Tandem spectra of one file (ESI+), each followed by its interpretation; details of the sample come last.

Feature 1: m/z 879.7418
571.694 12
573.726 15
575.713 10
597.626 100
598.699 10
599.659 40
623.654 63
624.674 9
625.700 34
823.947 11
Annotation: The ion is C55H100NaO6+. A better scan would help confirm this. tR 4251 s.

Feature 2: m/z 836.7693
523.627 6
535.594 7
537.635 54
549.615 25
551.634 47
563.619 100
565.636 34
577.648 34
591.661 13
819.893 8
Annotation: The ion is C52H102NO6+. A better scan would help confirm this. tR 4254 s.

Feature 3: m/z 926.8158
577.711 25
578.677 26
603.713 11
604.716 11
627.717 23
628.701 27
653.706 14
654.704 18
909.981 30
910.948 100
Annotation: Best ion formula, uncertain: C59H108NO6+. tR 4264 s.

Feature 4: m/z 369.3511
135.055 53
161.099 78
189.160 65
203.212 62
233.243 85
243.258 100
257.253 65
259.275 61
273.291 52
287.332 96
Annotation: The ion is C27H45+. A better scan would help confirm this. Some main peaks are unassigned, so the spectrum may be mixed. tR 4280 s.

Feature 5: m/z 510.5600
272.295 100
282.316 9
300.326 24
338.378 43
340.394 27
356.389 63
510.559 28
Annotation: C34H72NO+; most likely C34H72NO as [M]+. No structure assigned. (p = 0.77). tR 4291 s.
Annotated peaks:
  m/z 510.559 C34H72NO+ (precursor)
  m/z 356.389 C23H50NO+
  m/z 340.394 C23H50N+
  m/z 338.378 C23H48N+
  m/z 300.326 C19H42NO+
  m/z 282.316 C19H40N+
  m/z 272.295 C17H38NO+
Ranked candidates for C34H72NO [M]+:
  CCCCCCCCCCCCCCCCC[N+](CCO)(CCCC)CCCCCCCCCCC (in silico) (0.14)
  something else (0.86)

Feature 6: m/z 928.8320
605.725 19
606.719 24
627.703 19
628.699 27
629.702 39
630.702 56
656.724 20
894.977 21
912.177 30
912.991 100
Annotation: Best ion formula, uncertain: C59H110NO6+. tR 4299 s.

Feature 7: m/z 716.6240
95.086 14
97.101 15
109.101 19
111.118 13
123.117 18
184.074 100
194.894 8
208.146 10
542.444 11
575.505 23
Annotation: Small ions: 123.117 C9H15+, 109.101 C8H13+, 97.101 C7H13+, 95.086 C7H11+. Formula: undetermined. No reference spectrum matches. tR 4307 s.

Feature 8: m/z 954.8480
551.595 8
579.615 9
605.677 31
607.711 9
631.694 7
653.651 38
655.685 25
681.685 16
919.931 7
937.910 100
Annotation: Best ion formula, uncertain: C61H112NO6+. tR 4314 s.

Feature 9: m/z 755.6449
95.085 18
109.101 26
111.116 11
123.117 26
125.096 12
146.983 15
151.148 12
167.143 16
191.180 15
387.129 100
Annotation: Best ion formula, uncertain: C44H88N2O5P+. A better scan would help confirm this. (p = 0.72). tR 4315 s.
Annotated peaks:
  m/z 191.180 C14H23+
  m/z 167.143 C11H19O+
  m/z 151.148 C11H19+
  m/z 125.096 C8H13O+
  m/z 123.117 C9H15+
  m/z 111.116 C8H15+
  m/z 109.101 C8H13+
  m/z 95.085 C7H11+

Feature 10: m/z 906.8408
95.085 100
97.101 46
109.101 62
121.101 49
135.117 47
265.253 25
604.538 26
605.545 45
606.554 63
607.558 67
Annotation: Best ion formula, uncertain: C57H110NO6+. tR 4324 s.

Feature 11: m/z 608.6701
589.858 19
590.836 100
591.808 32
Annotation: Likely inorganic or metal-containing ion. (p = 0.80). tR 4331 s.

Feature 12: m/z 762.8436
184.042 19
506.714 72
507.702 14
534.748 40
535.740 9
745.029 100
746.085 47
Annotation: Best ion formula, uncertain: C52H108NO+. A better scan would help confirm this. tR 4340 s.

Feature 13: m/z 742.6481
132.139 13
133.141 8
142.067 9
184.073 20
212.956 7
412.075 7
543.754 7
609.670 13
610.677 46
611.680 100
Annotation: Best ion formula, uncertain: C51H84NO2+. A better scan would help confirm this. tR 4347 s.

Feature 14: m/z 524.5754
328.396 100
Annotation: The ion is C35H74NO+. A better scan would help confirm this. tR 4350 s.

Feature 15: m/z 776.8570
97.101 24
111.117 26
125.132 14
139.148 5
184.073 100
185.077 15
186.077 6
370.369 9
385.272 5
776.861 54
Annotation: Small ions: 125.132 C9H17+, 111.117 C8H15+, 97.101 C7H13+. Formula: undetermined. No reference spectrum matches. tR 4372 s.

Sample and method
Organism: Homo sapiens
Acquired on: LTQ Orbitrap Velos
Material: primary lung fibroblasts
Method: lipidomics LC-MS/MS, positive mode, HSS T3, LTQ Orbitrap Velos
Time: 36 h
Treatment: icMERS-CoV infection
Title: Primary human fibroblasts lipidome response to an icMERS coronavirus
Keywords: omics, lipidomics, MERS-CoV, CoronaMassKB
